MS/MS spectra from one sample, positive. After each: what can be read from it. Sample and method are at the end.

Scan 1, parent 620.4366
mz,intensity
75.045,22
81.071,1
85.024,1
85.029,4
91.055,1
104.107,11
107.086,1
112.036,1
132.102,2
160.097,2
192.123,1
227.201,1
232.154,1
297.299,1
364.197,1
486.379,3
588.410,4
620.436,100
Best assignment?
Low-mass fragments fit 160.097 C7H14NO3+, 132.102 C6H14NO2+, 104.107 C5H14NO+, 85.029 C4H5O2+. Possible markers: 104.107 (choline). Formula: undetermined. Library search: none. Elutes at 12.9 min.

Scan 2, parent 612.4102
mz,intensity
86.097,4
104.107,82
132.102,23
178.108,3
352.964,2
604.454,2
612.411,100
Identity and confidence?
Low-mass fragments fit 132.102 C6H14NO2+, 104.107 C5H14NO+. Possible markers: 104.107 (choline). Ranked ion formulas (unconfirmed): C33H58NO9+ (score 0.78, explains 67%). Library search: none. Elutes at 12.0 min.

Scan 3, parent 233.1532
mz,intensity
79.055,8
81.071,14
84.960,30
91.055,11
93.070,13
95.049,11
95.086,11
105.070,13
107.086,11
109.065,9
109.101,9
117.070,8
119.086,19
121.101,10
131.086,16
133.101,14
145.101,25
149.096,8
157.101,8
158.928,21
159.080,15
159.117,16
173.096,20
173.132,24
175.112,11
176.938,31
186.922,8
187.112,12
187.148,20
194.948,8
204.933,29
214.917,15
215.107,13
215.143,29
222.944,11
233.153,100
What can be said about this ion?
Precursor loses H2O to 215.143, CH2O2 to 187.148, C2H6O to 187.112, C2H4O2 to 173.132. Composition C15H21O2+; not identified further. Elutes at 14.1 min.

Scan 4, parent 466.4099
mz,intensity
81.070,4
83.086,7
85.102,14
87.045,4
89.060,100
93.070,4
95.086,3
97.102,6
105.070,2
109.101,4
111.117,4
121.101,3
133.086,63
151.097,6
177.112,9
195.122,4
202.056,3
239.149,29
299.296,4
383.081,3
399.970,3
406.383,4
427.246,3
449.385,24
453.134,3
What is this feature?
Precursor loses NH3 to 449.385. Tentatively CCCCCCCCCCCCCCCOCCOCCOCCOCCOCCO or a related isomer (C25H52O6, [M+NH4]+). Likely class: Organooxygen compounds. Elutes at 11.5 min.
Possible structures for C25H52O6 [M+NH4]+ (probability): CCCCCCCCCCCCCCCOCCOCCOCCOCCOCCO 53%; none of these 47%

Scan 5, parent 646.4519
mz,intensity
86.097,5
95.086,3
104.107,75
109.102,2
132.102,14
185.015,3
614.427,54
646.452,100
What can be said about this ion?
Precursor loses CH4O to 614.427. Low-mass fragments fit 132.102 C6H14NO2+, 104.107 C5H14NO+, 86.097 C5H12N+. Possible markers: 104.107 (choline). Ranked ion formulas (unconfirmed): C34H64NO10+ (score 0.82, explains 94%). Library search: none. Elutes at 12.6 min.

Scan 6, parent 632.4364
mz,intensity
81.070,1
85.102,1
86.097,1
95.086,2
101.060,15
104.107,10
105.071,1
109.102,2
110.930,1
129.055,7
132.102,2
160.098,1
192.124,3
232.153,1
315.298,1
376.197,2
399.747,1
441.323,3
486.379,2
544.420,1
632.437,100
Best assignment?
Precursor loses C6H10O4 to 486.379. Low-mass fragments fit 132.102 C6H14NO2+, 129.055 C6H9O3+, 104.107 C5H14NO+, 101.060 C5H9O2+, 95.086 C7H11+. Possible markers: 104.107 (choline). Ranked ion formulas (unconfirmed): C33H62NO10+ (score 0.76, explains 73%). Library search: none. Elutes at 12.3 min.

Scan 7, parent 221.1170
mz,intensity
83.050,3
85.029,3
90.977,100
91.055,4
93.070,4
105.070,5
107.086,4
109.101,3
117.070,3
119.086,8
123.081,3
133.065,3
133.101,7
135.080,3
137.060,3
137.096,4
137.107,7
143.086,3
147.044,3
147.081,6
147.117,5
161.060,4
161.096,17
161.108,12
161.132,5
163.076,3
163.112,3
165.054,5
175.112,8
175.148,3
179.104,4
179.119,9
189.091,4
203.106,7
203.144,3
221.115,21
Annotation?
Precursor loses C2H4O2 to 161.096. Composition C13H17O3+; not identified further. Much of the strong signal is not assigned to this ion. Elutes at 13.4 min.

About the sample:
Source given for the study: environmental samples
MS platform: Q Exactive
Material: seawater dissolved organic matter
Extract: PPL solid-phase extraction
Dataset: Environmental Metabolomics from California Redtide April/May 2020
